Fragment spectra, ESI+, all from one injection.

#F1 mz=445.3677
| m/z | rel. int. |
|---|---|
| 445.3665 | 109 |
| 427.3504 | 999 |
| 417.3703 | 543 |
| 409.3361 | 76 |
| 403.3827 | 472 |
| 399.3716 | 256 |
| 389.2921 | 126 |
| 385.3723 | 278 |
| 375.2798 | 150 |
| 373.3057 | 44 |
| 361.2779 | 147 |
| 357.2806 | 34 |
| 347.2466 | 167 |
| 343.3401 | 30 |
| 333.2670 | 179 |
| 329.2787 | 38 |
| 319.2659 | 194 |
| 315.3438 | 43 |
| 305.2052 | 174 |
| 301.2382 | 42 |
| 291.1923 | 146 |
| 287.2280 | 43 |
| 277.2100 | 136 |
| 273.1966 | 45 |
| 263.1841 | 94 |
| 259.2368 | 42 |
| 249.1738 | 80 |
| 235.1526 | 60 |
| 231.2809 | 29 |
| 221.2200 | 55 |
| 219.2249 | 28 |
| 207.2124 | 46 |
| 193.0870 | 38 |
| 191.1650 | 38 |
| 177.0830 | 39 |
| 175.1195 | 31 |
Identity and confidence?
Ion formula C29H49O3+; adduct and structure open. A better scan would help confirm this. Some main peaks are unassigned, so the spectrum may be mixed. Retention time: 18.5 min.

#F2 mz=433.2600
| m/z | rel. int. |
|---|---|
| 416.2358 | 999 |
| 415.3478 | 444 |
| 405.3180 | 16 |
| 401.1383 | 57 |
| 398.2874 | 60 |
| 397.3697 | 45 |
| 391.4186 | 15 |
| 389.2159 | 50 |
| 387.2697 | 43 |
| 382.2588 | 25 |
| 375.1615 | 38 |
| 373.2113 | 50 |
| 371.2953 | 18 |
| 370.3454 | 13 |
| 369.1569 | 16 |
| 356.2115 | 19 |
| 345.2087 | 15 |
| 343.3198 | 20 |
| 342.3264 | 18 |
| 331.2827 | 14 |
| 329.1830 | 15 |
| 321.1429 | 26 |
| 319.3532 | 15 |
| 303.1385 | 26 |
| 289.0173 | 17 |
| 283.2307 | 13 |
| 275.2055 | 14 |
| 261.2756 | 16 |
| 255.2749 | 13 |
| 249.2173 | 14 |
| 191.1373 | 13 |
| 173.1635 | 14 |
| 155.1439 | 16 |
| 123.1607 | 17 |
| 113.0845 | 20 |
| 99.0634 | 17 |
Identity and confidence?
Best ion formula, uncertain: C26H33N4O2+. Retention time: 2.3 min.
Peaks:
- 416.2358: C26H30N3O2+ loss of NH3

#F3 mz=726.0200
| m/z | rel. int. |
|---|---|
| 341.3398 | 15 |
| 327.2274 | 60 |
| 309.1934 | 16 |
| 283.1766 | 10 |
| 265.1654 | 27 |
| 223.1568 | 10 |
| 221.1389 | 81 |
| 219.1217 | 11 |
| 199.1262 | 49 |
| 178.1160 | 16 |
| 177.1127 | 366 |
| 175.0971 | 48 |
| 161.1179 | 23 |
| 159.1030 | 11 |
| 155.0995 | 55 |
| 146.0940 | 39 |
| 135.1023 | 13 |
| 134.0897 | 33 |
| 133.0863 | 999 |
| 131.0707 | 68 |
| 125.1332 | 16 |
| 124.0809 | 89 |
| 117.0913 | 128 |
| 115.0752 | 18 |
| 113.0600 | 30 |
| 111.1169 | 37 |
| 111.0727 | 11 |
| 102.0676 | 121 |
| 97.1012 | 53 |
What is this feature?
Fragments with one fitting formula: 133.0863 C6H13O3+, 131.0707 C6H11O3+, 117.0913 C6H13O2+, 97.1012 C7H13+. Often a marker: 133.0863 (polyethylene glycol unit); isomers are possible. No formula scored well. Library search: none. Retention time: 10.0 min.

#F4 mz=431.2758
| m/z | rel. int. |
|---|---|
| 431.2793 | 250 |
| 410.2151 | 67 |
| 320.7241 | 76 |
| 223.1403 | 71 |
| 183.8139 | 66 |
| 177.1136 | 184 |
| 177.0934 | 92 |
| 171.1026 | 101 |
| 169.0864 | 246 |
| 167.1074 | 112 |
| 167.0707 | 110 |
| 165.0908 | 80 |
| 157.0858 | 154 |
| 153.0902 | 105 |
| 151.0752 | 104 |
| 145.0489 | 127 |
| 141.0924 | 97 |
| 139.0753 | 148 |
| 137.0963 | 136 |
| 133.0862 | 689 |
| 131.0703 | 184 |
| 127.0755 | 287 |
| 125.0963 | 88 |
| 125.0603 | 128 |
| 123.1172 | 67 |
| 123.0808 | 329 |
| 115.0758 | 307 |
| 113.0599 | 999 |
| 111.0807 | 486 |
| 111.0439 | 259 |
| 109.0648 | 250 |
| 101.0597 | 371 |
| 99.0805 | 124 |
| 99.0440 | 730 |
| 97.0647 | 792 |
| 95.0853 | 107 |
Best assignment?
Fragments with one fitting formula: 171.1026 C9H15O3+, 167.1074 C10H15O2+, 137.0963 C9H13O+, 133.0862 C6H13O3+, 125.0963 C8H13O+, 125.0603 C7H9O2+, 123.1172 C9H15+, 123.0808 C8H11O+, 115.0758 C6H11O2+, 113.0599 C6H9O2+, 111.0807 C7H11O+, 95.0853 C7H11+. Often a marker: 133.0862 (polyethylene glycol unit); isomers are possible. Tentative formulas, best first: C21H39N2O7+, score 0.42; C24H40NaO5+, score 0.28. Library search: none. Retention time: 2.1 min.

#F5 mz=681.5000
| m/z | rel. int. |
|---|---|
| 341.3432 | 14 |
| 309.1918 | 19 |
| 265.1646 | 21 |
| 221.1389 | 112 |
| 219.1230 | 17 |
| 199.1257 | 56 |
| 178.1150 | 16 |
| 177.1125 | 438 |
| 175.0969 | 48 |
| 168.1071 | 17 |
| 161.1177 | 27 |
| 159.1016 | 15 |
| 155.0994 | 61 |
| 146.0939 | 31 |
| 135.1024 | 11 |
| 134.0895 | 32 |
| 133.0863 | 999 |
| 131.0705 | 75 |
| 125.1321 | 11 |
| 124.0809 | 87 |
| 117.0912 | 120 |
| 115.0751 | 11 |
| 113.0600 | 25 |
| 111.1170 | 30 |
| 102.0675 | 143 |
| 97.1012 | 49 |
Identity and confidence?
Fragments with one fitting formula: 133.0863 C6H13O3+, 131.0705 C6H11O3+, 117.0912 C6H13O2+. Often a marker: 133.0863 (polyethylene glycol unit); isomers are possible. No formula scored well. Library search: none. Retention time: 10.2 min.

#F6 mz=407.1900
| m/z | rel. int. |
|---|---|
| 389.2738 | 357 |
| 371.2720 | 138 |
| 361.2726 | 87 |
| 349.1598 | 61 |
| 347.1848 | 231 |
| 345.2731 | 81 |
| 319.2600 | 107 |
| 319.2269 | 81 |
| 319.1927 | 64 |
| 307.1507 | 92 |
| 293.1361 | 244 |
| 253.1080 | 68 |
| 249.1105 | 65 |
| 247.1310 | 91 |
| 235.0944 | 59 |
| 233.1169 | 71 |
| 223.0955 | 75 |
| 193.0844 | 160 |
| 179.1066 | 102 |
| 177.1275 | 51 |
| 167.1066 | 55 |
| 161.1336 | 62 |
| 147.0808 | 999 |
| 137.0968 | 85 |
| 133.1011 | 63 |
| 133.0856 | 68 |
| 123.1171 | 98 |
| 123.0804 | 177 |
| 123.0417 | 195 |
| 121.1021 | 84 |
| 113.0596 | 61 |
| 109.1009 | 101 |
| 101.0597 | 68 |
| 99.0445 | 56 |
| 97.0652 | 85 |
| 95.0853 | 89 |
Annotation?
Fragments with one fitting formula: 137.0968 C9H13O+, 133.1011 C10H13+, 123.1171 C9H15+, 121.1021 C9H13+, 109.1009 C8H13+, 99.0445 C5H7O2+, 97.0652 C6H9O+, 95.0853 C7H11+. No formula scored well. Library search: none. Retention time: 5.2 min.

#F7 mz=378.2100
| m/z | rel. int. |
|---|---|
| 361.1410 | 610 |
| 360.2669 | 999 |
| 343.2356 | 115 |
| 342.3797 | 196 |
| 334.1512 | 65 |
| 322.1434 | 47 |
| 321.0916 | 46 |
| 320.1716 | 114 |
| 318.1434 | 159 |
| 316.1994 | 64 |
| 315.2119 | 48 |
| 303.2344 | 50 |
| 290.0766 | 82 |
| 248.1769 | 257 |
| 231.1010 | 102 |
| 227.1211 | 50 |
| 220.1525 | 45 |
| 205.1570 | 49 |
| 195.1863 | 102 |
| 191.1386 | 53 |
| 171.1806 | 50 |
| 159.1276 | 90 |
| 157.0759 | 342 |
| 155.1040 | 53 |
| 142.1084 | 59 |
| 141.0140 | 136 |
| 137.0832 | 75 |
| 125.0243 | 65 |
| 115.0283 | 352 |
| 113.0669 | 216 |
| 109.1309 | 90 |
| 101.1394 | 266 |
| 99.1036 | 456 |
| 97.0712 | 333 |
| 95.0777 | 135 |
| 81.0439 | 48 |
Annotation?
Fragments with one fitting formula: 157.0759 C10H9N2+, 142.1084 C5H12N5+, 125.0243 C6H5O3+. No formula scored well. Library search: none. Retention time: 14.1 min.

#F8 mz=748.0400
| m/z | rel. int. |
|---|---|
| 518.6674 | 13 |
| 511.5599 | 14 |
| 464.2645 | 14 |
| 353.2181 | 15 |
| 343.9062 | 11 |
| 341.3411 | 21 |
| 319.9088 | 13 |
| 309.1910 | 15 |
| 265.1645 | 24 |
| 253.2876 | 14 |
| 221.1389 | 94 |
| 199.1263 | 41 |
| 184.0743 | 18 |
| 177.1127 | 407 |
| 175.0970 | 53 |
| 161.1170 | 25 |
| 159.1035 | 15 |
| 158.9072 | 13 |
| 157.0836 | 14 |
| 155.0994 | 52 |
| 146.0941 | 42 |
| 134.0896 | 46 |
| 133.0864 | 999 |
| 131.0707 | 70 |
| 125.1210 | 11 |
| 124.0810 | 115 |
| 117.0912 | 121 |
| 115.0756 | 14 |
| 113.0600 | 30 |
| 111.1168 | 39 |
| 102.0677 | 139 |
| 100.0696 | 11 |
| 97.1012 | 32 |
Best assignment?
Fragments with one fitting formula: 133.0864 C6H13O3+, 131.0707 C6H11O3+, 117.0912 C6H13O2+. Often a marker: 133.0864 (polyethylene glycol unit); isomers are possible. No formula scored well. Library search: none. Retention time: 9.9 min.

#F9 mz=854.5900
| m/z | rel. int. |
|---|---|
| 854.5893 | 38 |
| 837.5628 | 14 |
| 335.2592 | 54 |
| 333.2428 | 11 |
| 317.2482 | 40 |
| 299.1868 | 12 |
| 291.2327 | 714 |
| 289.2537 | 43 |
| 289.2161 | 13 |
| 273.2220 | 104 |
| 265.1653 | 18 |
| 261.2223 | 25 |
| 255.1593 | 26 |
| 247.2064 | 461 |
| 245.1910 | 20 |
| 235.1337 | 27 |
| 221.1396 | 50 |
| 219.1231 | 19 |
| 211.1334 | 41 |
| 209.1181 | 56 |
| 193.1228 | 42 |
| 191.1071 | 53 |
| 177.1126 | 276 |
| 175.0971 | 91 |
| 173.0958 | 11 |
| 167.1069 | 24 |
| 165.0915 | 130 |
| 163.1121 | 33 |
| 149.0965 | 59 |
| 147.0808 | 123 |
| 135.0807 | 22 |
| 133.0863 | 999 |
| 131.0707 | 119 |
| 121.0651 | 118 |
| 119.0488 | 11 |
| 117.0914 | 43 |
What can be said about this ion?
[M+NH4]+ of C43H80O15; a weak lead is CCCCCCCCCc1ccc(OCCOCCOCCOCCOCCOCCOCCOCCOCCOCCOCCOCCOCCOCCO)cc1 or something close to it. Class: Phenol ethers. Retention time: 6.2 min.
Candidates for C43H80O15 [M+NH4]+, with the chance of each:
- CCCCCCCCCc1ccc(OCCOCCOCCOCCOCCOCCOCCOCCOCCOCCOCCOCCOCCOCCO)cc1 (23%)
- CCC(C)CCC(CC)c1ccc(OCCOCCOCCOCCOCCOCCOCCOCCOCCOCCOCCOCCOCCOCCO)cc1 (4%)
- CCCCCCC(C)(C)c1ccc(OCCOCCOCCOCCOCCOCCOCCOCCOCCOCCOCCOCCOCCOCCO)cc1 (3%)
- none of these (70%)
Peaks:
- 854.5893: C43H84NO15+ (precursor)
- 335.2592: C21H35O3+
- 317.2482: C21H33O2+
- 291.2327: C19H31O2+
- 289.2537: C20H33O+
- 273.2220: C19H29O+
- 247.2064: C17H27O+
- 221.1396: C10H21O5+
- 211.1334: C12H19O3+
- 209.1181: C12H17O3+
- 193.1228: C12H17O2+
- 191.1071: C12H15O2+
- 177.1126: C8H17O4+
- 175.0971: C8H15O4+
- 165.0915: C10H13O2+
- 149.0965: C10H13O+
- 147.0808: C10H11O+
- 133.0863: C6H13O3+
- 131.0707: C6H11O3+
- 121.0651: C8H9O+
- 117.0914: C6H13O2+

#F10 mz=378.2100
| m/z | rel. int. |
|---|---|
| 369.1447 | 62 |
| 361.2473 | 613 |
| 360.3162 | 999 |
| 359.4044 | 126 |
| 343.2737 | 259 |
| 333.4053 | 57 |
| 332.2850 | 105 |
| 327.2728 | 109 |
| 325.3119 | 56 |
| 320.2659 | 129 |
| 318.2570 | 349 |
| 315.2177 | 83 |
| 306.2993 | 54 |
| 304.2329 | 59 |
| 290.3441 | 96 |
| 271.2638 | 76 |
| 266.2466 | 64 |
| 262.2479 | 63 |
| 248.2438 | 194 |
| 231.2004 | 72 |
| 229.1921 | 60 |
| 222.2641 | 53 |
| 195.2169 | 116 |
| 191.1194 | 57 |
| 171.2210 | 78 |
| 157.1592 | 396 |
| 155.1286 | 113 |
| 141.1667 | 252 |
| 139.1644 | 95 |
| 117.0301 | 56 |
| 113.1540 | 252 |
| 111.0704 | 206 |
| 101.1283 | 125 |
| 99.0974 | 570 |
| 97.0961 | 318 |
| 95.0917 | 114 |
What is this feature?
Fragments with one fitting formula: 157.1592 C10H21O+, 155.1286 C7H15N4+. No formula scored well. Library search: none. Retention time: 14.6 min.

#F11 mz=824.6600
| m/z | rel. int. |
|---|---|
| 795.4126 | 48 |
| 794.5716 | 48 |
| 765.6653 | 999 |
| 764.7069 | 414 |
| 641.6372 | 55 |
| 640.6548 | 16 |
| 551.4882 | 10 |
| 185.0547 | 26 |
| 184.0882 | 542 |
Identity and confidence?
Best ion formula, uncertain: C45H92N3NaO6P+. This ion alone may not settle the call. Retention time: 22.3 min.
Peaks:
- 765.6653: C44H91N2NaO4P+ loss of CHNO2

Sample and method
MS platform: LTQ Velos ETD
Sample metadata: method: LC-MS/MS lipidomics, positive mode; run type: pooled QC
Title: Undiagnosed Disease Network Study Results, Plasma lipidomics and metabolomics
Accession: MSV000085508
